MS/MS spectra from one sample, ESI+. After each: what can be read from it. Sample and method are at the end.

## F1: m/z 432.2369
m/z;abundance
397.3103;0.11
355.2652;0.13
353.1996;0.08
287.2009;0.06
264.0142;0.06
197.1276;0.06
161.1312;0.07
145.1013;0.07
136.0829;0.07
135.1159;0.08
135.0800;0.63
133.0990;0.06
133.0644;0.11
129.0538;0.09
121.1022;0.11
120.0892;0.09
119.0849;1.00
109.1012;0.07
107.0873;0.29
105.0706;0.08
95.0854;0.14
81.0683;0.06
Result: Ion formula probably C24H34NO6+. Estimated probability 0.60. RT = 388 s.
Possible structures for C24H30O6 [M+NH4]+ (probability): Cc1ccc(C2OCC(C(O)C(O)C3COC(c4ccc(C)c(C)c4)O3)O2)cc1C, p=0.07; Cc1cc(C)cc(C2OC3COC(c4cc(C)cc(C)c4)OC3C(C(O)CO)O2)c1, p=0.07; Dimethyldibenzylidene sorbitol, Cc1ccc(C2OC3COC(c4ccc(C)c(C)c4)OC3C(C(O)CO)O2)cc1C, p=0.05; not listed, p=0.81
Fragment ions: m/z 95.0854 C7H11+; m/z 109.1012 C8H13+; m/z 119.0849 C9H11+; m/z 129.0538 C6H9O3+; m/z 133.0644 C9H9O+; m/z 135.0800 C9H11O+; m/z 135.1159 C10H15+; m/z 145.1013 C11H13+; m/z 161.1312 C12H17+; m/z 287.2009 C19H27O2+

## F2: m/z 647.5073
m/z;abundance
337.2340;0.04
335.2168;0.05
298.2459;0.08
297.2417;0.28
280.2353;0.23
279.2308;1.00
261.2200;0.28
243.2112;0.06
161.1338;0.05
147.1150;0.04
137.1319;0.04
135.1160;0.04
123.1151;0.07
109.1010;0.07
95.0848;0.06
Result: Ion formula probably C36H71O9+. Estimated probability 0.57. RT = 395 s.
Fragment ions: m/z 95.0848 C7H11+; m/z 109.1010 C8H13+; m/z 135.1160 C10H15+; m/z 137.1319 C10H17+; m/z 243.2112 C18H27+; m/z 261.2200 C18H29O+; m/z 279.2308 C18H31O2+; m/z 297.2417 C18H33O3+; m/z 337.2340 C20H33O4+

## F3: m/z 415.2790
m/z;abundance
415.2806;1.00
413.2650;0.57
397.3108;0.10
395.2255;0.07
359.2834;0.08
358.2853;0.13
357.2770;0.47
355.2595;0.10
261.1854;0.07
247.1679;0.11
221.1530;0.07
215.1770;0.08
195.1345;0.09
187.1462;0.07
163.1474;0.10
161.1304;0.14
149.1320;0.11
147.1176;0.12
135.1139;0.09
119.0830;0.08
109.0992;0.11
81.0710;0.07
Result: Ion formula C24H40NaO4+; adduct and structure open. Estimated probability 1.00. RT = 401 s.
Fragment ions: m/z 149.1320 C11H17+; m/z 163.1474 C12H19+; m/z 187.1462 C14H19+; m/z 195.1345 C10H20NaO2+; m/z 221.1530 C14H21O2+; m/z 247.1679 C16H23O2+; m/z 355.2595 C22H36NaO2+; m/z 358.2853 C24H38O2+•; m/z 415.2806 C24H40NaO4+ precursor

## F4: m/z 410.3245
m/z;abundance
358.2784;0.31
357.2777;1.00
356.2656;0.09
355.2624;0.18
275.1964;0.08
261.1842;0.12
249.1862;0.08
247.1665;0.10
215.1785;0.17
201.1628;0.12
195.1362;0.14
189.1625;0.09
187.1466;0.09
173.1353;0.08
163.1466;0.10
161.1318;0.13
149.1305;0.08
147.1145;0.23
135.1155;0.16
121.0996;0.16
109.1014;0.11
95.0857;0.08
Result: Ion C24H44NO4+, likely [M+NH4]+ of C24H40O4; structure open. Estimated probability 0.94. RT = 404 s.
Possible structures for C24H40O4 [M+NH4]+ (probability): Deoxycholic acid, CC(CCC(=O)O)C1CCC2C3CCC4CC(O)CCC4(C)C3CC(O)C12C, p=0.19; CC(CCC(=O)O)C1CCC2C3CCC4CC(O)CCC4(C)C3C(O)CC12C, p=0.10; CC(CCC(=O)O)C1CCC2C3CCC4CCC(O)C(O)C4(C)C3CCC12C, p=0.09; CC(CCC(=O)O)C1CCC2C1C(C)CC1C2C(O)CC2CC(O)CCC21C, p=0.06; 1beta,3alpha-Dihydroxy-5beta-cholan-24-oic Acid, CC(CCC(=O)O)C1CCC2C3CCC4CC(O)CC(O)C4(C)C3CCC12C, p=0.06; not listed, p=0.50
Fragment ions: m/z 95.0857 C7H11+; m/z 109.1014 C8H13+; m/z 135.1155 C10H15+; m/z 161.1318 C12H17+; m/z 163.1466 C12H19+; m/z 187.1466 C14H19+; m/z 189.1625 C14H21+; m/z 195.1362 C12H19O2+; m/z 201.1628 C15H21+; m/z 215.1785 C16H23+; m/z 357.2777 C24H37O2+

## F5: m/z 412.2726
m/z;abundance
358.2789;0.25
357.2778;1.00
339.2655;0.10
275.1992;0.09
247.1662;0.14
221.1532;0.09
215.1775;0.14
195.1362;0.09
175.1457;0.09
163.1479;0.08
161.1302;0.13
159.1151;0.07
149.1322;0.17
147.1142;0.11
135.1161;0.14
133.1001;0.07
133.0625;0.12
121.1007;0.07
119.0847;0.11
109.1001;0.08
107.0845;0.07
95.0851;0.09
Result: Small ions: 163.1479 C12H19+, 149.1322 C11H17+, 135.1161 C10H15+, 133.1001 C10H13+, 121.1007 C9H13+, 119.0847 C9H11+, 109.1001 C8H13+, 107.0845 C8H11+, 95.0851 C7H11+. RT = 406 s

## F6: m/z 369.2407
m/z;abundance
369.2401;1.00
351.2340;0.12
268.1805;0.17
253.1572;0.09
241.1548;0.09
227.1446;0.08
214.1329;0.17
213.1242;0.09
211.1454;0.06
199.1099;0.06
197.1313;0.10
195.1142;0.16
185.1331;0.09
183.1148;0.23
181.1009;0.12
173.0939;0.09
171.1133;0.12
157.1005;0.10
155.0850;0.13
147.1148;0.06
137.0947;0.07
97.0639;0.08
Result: Ion formula probably C24H33O3+. This scan alone may not settle the call. Estimated probability 0.85. RT = 412 s.
Possible structures for C24H32O3 [M+H]+ (probability): CCC1CC2=CC(=O)CCC2C2CCC3(C)C(C4CC4C34CCC(=O)O4)C12, p=0.08; C=C1CC2C(CCC3(CC)C2C(C)CC32CCC(=O)O2)C2CCC(=O)C=C12, p=0.03; CCC12CCC3C4CCC(=O)C=C4CC(C)C3C1C1CC1C21CCC(=O)O1, p=0.03; not listed, p=0.86
Fragment ions: m/z 97.0639 C6H9O+; m/z 137.0947 C9H13O+; m/z 155.0850 C12H11+; m/z 157.1005 C12H13+; m/z 181.1009 C14H13+; m/z 183.1148 C14H15+; m/z 197.1313 C15H17+; m/z 199.1099 C14H15O+; m/z 214.1329 C15H18O+•; m/z 253.1572 C18H21O+; m/z 268.1805 C19H24O+•; m/z 369.2401 C24H33O3+ precursor

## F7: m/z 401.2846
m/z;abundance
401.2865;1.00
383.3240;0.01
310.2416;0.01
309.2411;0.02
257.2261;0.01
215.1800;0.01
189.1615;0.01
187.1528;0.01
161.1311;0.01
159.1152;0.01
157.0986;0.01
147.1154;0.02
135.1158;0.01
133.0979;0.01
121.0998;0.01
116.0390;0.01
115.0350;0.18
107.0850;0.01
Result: Ion C20H42NaO6+, likely [M+Na]+ of C20H42O6; structure open. This scan alone may not settle the call. Estimated probability 0.80. RT = 414 s.
Fragment ions: m/z 107.0850 C8H11+; m/z 115.0350 C3H8NaO3+; m/z 121.0998 C9H13+; m/z 135.1158 C10H15+; m/z 147.1154 C11H15+; m/z 159.1152 C12H15+; m/z 161.1311 C12H17+; m/z 257.2261 C19H29+; m/z 309.2411 C19H33O3+; m/z 401.2865 C20H42NaO6+ precursor

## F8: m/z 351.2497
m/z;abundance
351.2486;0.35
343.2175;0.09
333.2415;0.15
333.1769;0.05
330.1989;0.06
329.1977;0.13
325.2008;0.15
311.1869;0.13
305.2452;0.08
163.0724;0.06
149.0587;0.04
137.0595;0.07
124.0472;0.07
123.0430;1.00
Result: Ranked ion formulas (unconfirmed): C21H35O4+ (score 0.74, explains 45%). The first would be C21H34O4 as [M+H]+. If C21H35O4+: peaks explained: 333.2415 C21H33O3+, 305.2452 C20H33O2+, 149.0587 C9H9O2+, 137.0595 C8H9O2+, 123.0430 C7H7O2+. RT = 423 s

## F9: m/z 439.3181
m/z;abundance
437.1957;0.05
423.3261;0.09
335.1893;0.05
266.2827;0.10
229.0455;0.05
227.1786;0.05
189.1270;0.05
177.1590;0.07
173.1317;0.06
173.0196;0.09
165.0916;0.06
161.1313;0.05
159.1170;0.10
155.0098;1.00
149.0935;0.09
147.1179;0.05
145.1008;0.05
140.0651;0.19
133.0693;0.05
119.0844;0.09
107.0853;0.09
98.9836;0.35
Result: Ion formula probably C29H43O3+. This ion alone may not settle the call. Much of the strong signal is not assigned to this ion. RT = 429 s

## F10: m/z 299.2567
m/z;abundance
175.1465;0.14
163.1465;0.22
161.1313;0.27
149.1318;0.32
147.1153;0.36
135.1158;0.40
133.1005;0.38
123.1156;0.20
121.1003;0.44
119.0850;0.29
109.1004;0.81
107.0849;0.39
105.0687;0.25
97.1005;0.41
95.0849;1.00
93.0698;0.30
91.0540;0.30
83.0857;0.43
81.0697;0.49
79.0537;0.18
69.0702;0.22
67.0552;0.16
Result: A weak lead: FA 18:1;O, C18H34O3, [M+H]+. Estimated probability 0.51. RT = 435 s.
Fragment ions: m/z 69.0702 C5H9+; m/z 79.0537 C6H7+; m/z 81.0697 C6H9+; m/z 83.0857 C6H11+; m/z 91.0540 C7H7+; m/z 93.0698 C7H9+; m/z 95.0849 C7H11+; m/z 97.1005 C7H13+; m/z 105.0687 C8H9+; m/z 107.0849 C8H11+; m/z 109.1004 C8H13+; m/z 119.0850 C9H11+; m/z 121.1003 C9H13+; m/z 123.1156 C9H15+; m/z 133.1005 C10H13+; m/z 135.1158 C10H15+; m/z 147.1153 C11H15+; m/z 149.1318 C11H17+; m/z 161.1313 C12H17+; m/z 163.1465 C12H19+

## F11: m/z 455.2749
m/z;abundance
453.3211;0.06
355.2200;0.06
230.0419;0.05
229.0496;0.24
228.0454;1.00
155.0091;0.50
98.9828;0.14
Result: Ion formula probably C21H44O8P+. This scan alone may not settle the call. Much of the strong signal is not assigned to this ion. RT = 440 s

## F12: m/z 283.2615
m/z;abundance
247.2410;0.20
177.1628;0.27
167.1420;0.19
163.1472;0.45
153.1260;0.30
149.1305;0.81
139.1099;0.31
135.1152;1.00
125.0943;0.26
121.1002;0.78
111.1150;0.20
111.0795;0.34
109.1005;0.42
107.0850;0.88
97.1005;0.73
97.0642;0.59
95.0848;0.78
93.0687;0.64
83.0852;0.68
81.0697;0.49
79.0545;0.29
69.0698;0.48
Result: Ion C18H35O2+, likely [M+H]+ of C18H34O2; structure open. Estimated probability 0.86. RT = 462 s.
Fragment ions: m/z 69.0698 C5H9+; m/z 79.0545 C6H7+; m/z 81.0697 C6H9+; m/z 83.0852 C6H11+; m/z 93.0687 C7H9+; m/z 95.0848 C7H11+; m/z 97.0642 C6H9O+; m/z 97.1005 C7H13+; m/z 107.0850 C8H11+; m/z 109.1005 C8H13+; m/z 111.0795 C7H11O+; m/z 121.1002 C9H13+; m/z 135.1152 C10H15+; m/z 153.1260 C10H17O+; m/z 167.1420 C11H19O+; m/z 247.2410 C18H31+

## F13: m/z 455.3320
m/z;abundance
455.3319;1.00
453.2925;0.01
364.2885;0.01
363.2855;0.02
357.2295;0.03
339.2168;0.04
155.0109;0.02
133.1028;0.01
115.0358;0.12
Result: Ion C24H48NaO6+, likely [M+Na]+ of C24H48O6; structure open. This scan alone may not settle the call. Estimated probability 0.82. RT = 465 s.
Fragment ions: m/z 115.0358 C3H8NaO3+; m/z 455.3319 C24H48NaO6+ precursor

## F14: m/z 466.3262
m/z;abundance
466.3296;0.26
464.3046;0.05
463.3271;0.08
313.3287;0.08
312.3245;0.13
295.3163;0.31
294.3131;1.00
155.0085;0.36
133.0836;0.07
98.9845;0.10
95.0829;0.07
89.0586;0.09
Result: Ion C23H49NO6P+, likely [M+H]+ of C23H48NO6P; structure open. This scan alone may not settle the call. Estimated probability 0.82. RT = 467 s.
Fragment ions: m/z 98.9845 H4O4P+; m/z 294.3131 C20H40N+; m/z 312.3245 C20H42NO+; m/z 466.3296 C23H49NO6P+ precursor

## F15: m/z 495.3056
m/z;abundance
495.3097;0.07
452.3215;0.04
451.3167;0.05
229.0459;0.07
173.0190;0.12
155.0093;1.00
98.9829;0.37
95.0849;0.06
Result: Ion C24H48O8P+, likely [M+H]+ of C24H47O8P; structure open. Likely class: Glycerophospholipids. Estimated probability 0.97. RT = 470 s.
Fragment ions: m/z 95.0849 C7H11+; m/z 98.9829 H4O4P+; m/z 155.0093 C3H8O5P+; m/z 229.0459 C6H14O7P+; m/z 451.3167 C23H48O6P+

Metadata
Species: Rattus norvegicus
Acquired on: impact
Study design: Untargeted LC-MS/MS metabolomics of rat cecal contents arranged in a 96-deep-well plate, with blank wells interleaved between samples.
Material: cecal content
Method: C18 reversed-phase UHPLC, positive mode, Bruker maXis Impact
